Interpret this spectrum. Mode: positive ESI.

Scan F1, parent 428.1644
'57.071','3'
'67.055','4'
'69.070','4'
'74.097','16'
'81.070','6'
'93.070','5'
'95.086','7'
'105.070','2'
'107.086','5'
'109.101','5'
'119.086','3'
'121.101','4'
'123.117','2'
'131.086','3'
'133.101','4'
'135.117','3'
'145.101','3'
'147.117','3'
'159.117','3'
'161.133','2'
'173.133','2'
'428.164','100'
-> By mass alone: 173.133 C13H17+, 161.133 C12H17+, 119.086 C9H11+, 109.101 C8H13+, 107.086 C8H11+, 105.070 C8H9+, 95.086 C7H11+, 93.070 C7H9+. No confident formula. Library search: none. Retention time: 6.4 min.

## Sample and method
Source given for the study: environmental samples
MS platform: Q Exactive HF
Preparation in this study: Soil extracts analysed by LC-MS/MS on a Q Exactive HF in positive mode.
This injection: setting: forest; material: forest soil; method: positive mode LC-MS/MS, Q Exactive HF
Dataset: Tuebingen Forest Soil Meta-Metabolome
Keywords: Soil, Meta-Metabolome
Accession: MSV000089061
